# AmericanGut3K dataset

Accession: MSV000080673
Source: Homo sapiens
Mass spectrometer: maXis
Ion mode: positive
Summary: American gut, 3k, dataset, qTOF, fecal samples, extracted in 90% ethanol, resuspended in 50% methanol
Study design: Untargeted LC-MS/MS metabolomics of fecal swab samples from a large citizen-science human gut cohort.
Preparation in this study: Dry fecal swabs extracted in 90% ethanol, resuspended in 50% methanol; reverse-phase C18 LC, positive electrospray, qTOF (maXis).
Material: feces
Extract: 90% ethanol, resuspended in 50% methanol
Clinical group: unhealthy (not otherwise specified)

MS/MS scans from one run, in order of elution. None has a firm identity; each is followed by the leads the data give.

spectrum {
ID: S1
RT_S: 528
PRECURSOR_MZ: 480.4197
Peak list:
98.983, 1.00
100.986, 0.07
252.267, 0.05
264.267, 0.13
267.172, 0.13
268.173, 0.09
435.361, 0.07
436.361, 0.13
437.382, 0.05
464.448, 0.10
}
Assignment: Likely formula C26H55O4P ([M+NH4]+, ion C26H59NO4P+). Class: Organic phosphoric acids and derivatives. (p = 0.78).
Annotated peaks: 267.172 C12H28O4P+; 252.267 C17H34N+; 98.983 H4O4P+
Candidates for C26H55O4P [M+NH4]+, with the chance of each: didodecyl ethyl phosphate, CCCCCCCCCCCCOP(=O)(OCC)OCCCCCCCCCCCC, p=0.30; other, p=0.70

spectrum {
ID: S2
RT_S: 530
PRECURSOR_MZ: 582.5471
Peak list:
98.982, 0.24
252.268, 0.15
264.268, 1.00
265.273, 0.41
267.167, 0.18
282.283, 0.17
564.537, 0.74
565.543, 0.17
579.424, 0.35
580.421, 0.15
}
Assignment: Likely formula C36H71NO4 ([M+H]+, ion C36H72NO4+).

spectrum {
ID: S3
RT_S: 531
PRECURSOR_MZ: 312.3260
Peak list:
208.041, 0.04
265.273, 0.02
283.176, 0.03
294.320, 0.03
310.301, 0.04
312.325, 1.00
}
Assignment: Ion formula probably C20H42NO+. A better scan would help confirm this.

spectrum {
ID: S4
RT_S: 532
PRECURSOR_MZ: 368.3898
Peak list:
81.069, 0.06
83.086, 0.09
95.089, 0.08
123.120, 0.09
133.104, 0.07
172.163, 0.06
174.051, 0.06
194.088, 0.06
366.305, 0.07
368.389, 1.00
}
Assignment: Ion formula probably C24H50NO+. A better scan would help confirm this.

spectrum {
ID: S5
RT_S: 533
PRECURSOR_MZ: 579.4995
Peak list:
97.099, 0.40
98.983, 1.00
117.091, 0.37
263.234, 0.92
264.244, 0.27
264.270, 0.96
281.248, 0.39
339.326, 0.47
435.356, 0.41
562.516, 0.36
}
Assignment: Ion formula probably C36H67O5+. Much of the strong signal is not assigned to this ion.

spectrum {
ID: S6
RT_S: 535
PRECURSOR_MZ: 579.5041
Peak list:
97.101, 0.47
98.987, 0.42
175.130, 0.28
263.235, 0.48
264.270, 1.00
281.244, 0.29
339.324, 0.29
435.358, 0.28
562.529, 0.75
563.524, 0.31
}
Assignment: Fragments with one fitting formula: 97.101 C7H13+. No confident formula. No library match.

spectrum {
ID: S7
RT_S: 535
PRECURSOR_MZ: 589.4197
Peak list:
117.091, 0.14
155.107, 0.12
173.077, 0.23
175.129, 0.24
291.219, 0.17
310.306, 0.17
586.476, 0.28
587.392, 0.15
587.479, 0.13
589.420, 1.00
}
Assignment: Fragments with one fitting formula: 155.107 C9H15O2+. No confident formula. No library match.

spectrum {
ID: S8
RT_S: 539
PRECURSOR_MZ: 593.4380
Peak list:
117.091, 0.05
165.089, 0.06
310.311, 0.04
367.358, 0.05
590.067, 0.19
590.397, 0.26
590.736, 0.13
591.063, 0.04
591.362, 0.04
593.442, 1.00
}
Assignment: Fragments with one fitting formula: 117.091 C6H13O2+. No confident formula. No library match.
